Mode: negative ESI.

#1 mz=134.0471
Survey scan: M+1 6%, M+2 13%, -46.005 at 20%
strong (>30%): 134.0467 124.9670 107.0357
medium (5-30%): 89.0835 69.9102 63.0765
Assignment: The ion is C5H4N5-. A better scan would help confirm this. RT = 781 s Energy setting: 35.

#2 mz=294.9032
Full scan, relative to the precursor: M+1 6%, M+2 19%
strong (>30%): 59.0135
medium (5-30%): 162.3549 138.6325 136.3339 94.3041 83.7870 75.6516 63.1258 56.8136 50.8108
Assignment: Probably not a sample metabolite as such: salt cluster ion, C4H6O8ClK2-. A better scan would help confirm this. (p = 0.93). RT = 782 s Energy setting: 35.

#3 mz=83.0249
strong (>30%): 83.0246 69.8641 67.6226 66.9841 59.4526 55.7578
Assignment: Tentative composition C3H3N2O-. A better scan would help confirm this. Much of the strong signal is not assigned to this ion. RT = 781 s Energy setting: 35.

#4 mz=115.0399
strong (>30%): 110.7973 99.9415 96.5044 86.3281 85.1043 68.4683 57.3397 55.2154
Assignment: Tentative composition C5H7O3-. A better scan would help confirm this. Much of the strong signal is not assigned to this ion. The spectrum may be mixed. RT = 782 s Energy setting: 35.

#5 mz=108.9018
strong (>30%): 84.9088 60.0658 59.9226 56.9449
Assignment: Likely inorganic or metal-containing ion. (p = 0.65). RT = 782 s Energy setting: 35.

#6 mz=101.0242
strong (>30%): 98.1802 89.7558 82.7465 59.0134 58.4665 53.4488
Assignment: The ion is C4H5O3-. A better scan would help confirm this. Much of the strong signal is not assigned to this ion. RT = 781 s Energy setting: 35.

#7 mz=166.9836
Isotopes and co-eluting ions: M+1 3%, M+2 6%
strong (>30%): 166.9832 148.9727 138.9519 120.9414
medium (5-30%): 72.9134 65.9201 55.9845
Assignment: Likely inorganic or metal-containing ion. A better scan would help confirm this. (p = 0.78). RT = 784 s Energy setting: 35.

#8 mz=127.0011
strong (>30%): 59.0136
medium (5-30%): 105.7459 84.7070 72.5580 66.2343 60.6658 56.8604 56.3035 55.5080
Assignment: The ion is C3H4NaO4-. This ion alone may not settle the call. Much of the strong signal is not assigned to this ion. RT = 781 s Energy setting: 35.

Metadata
Species: Vibrio cholerae
Mass spectrometer: Thermo Fusion Orbitrap
Study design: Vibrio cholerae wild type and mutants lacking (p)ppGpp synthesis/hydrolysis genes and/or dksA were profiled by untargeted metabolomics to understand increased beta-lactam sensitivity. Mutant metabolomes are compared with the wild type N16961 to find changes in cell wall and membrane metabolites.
Method: hilic neg
Material: bacterial cells
Strain: N16961 background
Sample: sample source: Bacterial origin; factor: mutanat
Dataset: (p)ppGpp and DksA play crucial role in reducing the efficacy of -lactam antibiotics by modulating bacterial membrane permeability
